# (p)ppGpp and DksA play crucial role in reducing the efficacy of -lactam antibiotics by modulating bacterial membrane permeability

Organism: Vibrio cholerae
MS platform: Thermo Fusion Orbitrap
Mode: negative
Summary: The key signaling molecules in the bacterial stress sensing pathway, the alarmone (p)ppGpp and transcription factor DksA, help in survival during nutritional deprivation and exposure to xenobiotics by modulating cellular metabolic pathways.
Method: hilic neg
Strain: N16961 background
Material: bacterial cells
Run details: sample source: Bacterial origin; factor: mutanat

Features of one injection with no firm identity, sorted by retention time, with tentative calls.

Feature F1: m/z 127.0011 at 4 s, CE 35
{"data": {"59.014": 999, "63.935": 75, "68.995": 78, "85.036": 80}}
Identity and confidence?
Best ion formula, uncertain: C3H2F3O2-. Some main peaks are unassigned, so the spectrum may be mixed.

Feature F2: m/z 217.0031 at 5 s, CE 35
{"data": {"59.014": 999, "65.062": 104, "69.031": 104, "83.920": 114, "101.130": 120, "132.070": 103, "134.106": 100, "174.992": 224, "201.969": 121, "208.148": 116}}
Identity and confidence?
Neutral losses: C2H2O to 174.992. Tentative formulas, best first: C4H11O6P2- (24% of fragment height). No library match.

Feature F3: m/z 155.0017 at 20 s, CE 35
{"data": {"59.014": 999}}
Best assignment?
Best ion formula, uncertain: C3H7O5S-. This spectrum alone may not be enough to confirm it.
Annotated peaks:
  59.014: C2H3O2-
Ranked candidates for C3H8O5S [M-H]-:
  LLQ, O=S(=O)(O)CC(O)CO: 0.45
  2,2-dihydroxypropane-1-sulfonic acid, CC(O)(O)CS(=O)(=O)O: 0.03
  other: 0.52

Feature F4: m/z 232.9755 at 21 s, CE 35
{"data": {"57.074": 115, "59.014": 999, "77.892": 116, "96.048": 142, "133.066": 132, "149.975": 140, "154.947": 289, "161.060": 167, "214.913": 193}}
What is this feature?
Tentative formulas, best first: C7H5O7S- (24% of fragment height). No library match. The spectrum may be mixed.

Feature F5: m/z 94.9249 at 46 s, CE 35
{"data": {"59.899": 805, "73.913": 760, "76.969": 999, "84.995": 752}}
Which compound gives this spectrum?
Reads as inorganic or metal-containing ion.

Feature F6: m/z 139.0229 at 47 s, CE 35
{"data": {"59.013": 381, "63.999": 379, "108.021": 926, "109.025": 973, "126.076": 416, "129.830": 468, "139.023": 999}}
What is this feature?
The ion is C6H4NO3-. The selected precursor is its M+1 isotope peak.

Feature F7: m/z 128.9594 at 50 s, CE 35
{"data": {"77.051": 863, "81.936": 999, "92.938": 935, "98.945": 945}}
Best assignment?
Reads as inorganic or metal-containing ion.

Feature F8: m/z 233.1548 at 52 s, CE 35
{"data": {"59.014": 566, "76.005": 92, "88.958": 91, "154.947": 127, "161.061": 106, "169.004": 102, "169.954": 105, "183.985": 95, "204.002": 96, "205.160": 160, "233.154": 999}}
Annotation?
The ion is C15H21O2-.

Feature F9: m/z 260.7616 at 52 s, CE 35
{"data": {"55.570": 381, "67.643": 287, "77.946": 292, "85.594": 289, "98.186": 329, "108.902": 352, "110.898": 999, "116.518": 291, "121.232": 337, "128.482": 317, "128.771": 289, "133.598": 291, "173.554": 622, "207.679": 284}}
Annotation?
Reads as inorganic or metal-containing ion. This scan alone may not settle the call.

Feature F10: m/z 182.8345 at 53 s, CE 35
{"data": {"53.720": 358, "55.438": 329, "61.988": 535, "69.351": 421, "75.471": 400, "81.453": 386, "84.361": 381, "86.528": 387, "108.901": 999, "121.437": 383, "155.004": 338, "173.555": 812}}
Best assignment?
Reads as inorganic or metal-containing ion. This scan alone may not settle the call.

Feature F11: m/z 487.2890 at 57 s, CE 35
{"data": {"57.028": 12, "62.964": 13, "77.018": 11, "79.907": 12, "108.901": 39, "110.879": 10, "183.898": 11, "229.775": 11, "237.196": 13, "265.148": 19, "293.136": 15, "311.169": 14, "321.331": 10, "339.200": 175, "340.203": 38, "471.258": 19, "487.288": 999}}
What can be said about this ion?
Tentative formulas, best first: C23H44N4O3PS- (58% of fragment height). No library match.

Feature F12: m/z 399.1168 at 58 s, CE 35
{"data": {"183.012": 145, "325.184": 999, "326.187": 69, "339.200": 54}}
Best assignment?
Reads as copper adduct ion (CuC18H28N2O2S-).

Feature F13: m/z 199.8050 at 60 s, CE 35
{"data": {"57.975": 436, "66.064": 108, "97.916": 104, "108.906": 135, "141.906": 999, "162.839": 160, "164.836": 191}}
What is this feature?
Reads as inorganic or metal-containing ion. The spectrum may be mixed.

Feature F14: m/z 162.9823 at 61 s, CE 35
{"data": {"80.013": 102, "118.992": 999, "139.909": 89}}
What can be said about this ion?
[M-H]- of C3HF5O2; best candidate, uncertain: PFPrA, O=C(O)C(F)(F)C(F)(F)F. This scan alone may not settle the call.
Annotated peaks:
  118.992: C2F5-
Ranked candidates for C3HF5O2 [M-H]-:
  PFPrA, O=C(O)C(F)(F)C(F)(F)F: 0.58
  other: 0.42

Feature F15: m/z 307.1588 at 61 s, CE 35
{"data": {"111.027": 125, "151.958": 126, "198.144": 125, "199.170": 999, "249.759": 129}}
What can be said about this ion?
C14H27O5S-; most likely C14H28O5S as [M-H]-. No structure assigned. This scan alone may not settle the call.
Annotated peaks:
  111.027: C6H7S-
  199.170: C12H23O2-
Ranked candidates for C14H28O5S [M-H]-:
  2-dodecanoyloxyethanesulfonic acid, CCCCCCCCCCCC(=O)OCCS(=O)(=O)O: 0.43
  other: 0.57

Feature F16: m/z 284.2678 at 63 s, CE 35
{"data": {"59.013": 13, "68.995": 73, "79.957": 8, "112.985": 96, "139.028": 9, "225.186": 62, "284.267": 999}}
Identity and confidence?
The ion is C18H35O2-. The selected precursor is its M+1 isotope peak.
